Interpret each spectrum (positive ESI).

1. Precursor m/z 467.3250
strong (>30%): 169.075 [C11H9N2+] 467.326 [precursor]
medium (5-30%): 170.079
weak (<5%): 95.085 316.284 464.336
Result: Tentative composition C29H43N2O3+. RT = 5.8 min

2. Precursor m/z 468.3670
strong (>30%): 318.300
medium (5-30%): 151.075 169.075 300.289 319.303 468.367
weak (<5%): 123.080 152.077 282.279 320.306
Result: Ranked ion formulas (unconfirmed): C27H50NO5+ 0.70. If C27H50NO5+: fragments: 318.300 C18H40NO3+, 300.289 C18H38NO2+, 151.075 C9H11O2+. RT = 5.9 min

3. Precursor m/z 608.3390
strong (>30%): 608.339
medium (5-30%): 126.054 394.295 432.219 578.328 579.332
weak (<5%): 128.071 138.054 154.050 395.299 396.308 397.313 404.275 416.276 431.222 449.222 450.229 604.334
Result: Neutral losses: CH2O to 578.328. By mass alone: 154.050 C7H8NO3+, 138.054 C7H8NO2+, 128.071 C6H10NO2+, 126.054 C6H8NO2+. RT = 6.9 min

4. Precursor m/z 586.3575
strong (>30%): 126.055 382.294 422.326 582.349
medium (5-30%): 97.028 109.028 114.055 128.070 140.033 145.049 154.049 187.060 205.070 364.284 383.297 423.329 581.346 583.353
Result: By mass alone: 154.049 C7H8NO3+, 145.049 C6H9O4+, 140.033 C6H6NO3+, 128.070 C6H10NO2+, 126.055 C6H8NO2+, 114.055 C5H8NO2+, 109.028 C6H5O2+, 97.028 C5H5O2+. RT = 6.9 min

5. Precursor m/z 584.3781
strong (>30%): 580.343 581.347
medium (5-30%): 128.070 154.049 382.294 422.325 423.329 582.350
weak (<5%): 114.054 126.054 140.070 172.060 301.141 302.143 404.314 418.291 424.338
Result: Neutral losses: C6H10O5 to 422.325. By mass alone: 154.049 C7H8NO3+, 128.070 C6H10NO2+. RT = 7.1 min

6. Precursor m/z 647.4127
strong (>30%): 95.085 [C7H11+] 183.065 [C9H11O4+] 251.091 [C13H15O5+] 287.112 [C13H19O7+] 289.142 [C17H21O4+] 343.299 [C24H39O+] 525.355 [C33H49O5+ loss of C4H10O4] 543.366 [C33H51O6+ loss of C4H8O3] 629.404 [C37H57O8+ loss of H2O] 644.009 644.336 645.340 647.414 [precursor]
medium (5-30%): 107.085 [C8H11+] 135.044 [C8H7O2+] 187.147 [C14H19+] 233.080 [C13H13O4+] 611.393 [C37H55O7+ loss of 2 H2O]
Result: Likely formula C37H58O9 ([M+H]+, ion C37H59O9+). Class: Prenol lipids. RT = 7.4 min

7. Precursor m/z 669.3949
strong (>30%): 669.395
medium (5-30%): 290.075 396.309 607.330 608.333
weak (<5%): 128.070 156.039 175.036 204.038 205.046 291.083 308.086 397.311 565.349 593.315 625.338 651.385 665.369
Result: The ion is C37H58NaO9+. Another ion of the same compound would help confirm this. RT = 7.4 min

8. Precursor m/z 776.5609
strong (>30%): 776.562 [precursor]
weak (<5%): 133.085 185.042 [C6H10NaO5+] 346.271 [C20H37NNaO2+] 347.275 496.322 [C25H47NNaO7+] 497.327 506.305 578.363 [C30H53NNaO8+ loss of C13H26O] 614.509 [C37H69NNaO4+ loss of C6H10O5] 620.338 638.384 758.552 [C43H77NNaO8+ loss of H2O] 759.556 772.421 773.425 774.549
Result: Tentative composition C43H79NNaO9+. RT = 8.2 min

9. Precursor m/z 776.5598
strong (>30%): 776.562 [precursor]
weak (<5%): 120.987 346.271 [C20H37NNaO2+] 347.274 496.323 [C25H47NNaO7+] 497.325 506.307 [C26H45NNaO7+] 524.317 [C26H47NNaO8+] 596.501 [C37H67NNaO3+ loss of C6H12O6] 614.508 [C37H69NNaO4+ loss of C6H10O5] 615.512 638.387 758.552 [C43H77NNaO8+ loss of H2O] 759.561 [C43H78NNaO8+•] 774.548
Result: Tentative composition C43H79NNaO9+. RT = 8.7 min

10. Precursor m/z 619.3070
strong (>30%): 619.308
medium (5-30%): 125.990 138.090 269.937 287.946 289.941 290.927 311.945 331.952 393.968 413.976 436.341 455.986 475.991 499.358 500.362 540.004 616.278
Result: By mass alone: 138.090 C8H12NO+. RT = 8.8 min

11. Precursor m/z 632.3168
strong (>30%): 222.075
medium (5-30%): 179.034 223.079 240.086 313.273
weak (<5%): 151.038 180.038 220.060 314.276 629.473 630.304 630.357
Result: Ranked ion formulas (unconfirmed): C32H46N3O10+ 0.09. RT = 8.9 min

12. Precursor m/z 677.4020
strong (>30%): 249.038 [C12H9O6+] 291.050 [C14H11O7+] 437.202 607.330
medium (5-30%): 107.085 [C8H11+] 109.101 [C8H13+] 120.986 124.937 181.049 [C9H9O4+] 222.076 244.058 267.049 [C12H11O7+] 292.052 359.112 [C19H19O7+] 608.334 625.341 659.394 [C41H55O7+ loss of H2O] 677.399 [precursor]
Result: Tentative composition C41H57O8+. RT = 9.3 min

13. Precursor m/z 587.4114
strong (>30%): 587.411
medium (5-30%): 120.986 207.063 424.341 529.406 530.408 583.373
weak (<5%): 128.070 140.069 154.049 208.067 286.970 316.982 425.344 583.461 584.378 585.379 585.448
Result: By mass alone: 154.049 C7H8NO3+, 128.070 C6H10NO2+. RT = 9.6 min

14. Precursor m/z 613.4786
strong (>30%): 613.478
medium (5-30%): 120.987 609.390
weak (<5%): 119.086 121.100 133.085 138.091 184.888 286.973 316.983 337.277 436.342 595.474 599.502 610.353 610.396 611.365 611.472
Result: By mass alone: 138.091 C8H12NO+, 119.086 C9H11+. RT = 9.7 min

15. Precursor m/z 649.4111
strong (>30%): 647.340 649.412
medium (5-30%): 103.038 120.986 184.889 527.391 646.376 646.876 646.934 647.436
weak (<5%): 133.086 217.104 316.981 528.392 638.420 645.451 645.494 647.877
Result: By mass alone: 103.038 C4H7O3+. RT = 10.1 min

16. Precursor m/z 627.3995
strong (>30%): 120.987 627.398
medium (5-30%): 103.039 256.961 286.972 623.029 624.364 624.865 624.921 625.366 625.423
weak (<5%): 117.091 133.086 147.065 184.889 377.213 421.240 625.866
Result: By mass alone: 147.065 C6H11O4+, 103.039 C4H7O3+. RT = 10.1 min

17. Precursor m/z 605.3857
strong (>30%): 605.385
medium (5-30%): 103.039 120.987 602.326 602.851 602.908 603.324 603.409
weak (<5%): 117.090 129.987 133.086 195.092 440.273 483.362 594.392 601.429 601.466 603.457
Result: By mass alone: 117.090 C6H13O2+, 103.039 C4H7O3+. RT = 10.1 min

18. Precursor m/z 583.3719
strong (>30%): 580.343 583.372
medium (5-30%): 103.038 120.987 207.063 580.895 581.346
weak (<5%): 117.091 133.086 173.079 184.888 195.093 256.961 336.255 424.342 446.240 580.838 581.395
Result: By mass alone: 133.086 C6H13O3+, 103.038 C4H7O3+. RT = 10.1 min

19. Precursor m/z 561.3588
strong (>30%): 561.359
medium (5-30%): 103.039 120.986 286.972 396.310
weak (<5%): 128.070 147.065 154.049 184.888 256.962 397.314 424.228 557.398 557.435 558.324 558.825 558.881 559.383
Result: By mass alone: 154.049 C7H8NO3+, 147.065 C6H11O4+, 128.070 C6H10NO2+, 103.039 C4H7O3+. RT = 10.2 min

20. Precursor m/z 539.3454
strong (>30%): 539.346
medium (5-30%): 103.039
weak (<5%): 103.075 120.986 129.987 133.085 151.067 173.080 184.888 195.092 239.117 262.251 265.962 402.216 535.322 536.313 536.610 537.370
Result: By mass alone: 133.085 C6H13O3+, 103.075 C5H11O2+, 103.039 C4H7O3+. RT = 10.2 min

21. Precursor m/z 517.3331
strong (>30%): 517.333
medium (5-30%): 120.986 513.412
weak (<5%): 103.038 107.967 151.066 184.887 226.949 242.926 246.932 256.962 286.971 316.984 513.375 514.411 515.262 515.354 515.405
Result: By mass alone: 103.038 C4H7O3+. RT = 10.2 min

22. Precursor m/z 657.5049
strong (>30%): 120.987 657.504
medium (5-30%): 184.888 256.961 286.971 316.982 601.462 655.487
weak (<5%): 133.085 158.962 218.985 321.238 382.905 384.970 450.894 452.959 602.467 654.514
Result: Reads as inorganic or metal-containing ion. RT = 10.3 min

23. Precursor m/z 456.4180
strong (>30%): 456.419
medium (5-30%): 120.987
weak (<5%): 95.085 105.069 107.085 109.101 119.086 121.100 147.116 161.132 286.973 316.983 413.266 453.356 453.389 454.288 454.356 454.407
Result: Tentative composition C31H54NO+. RT = 10.9 min

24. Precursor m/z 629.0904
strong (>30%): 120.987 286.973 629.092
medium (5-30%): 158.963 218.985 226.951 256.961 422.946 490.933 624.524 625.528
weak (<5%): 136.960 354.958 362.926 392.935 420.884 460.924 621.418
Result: Reads as inorganic or metal-containing ion. RT = 11.1 min

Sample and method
Source given for the study: culture-fungus
MS platform: maXis
Preparation in this study: Rice solid-medium fermentation, methanol extraction, vacuum liquid chromatography with hexane-dichloromethane-methanol gradient; LC-MS on maXis QTOF.
Sample: medium: rice; method: maXis QTOF LC-MS; material: fungal culture extract on rice medium
Data set: Deep Sea Marine Fungus VLC Fractions
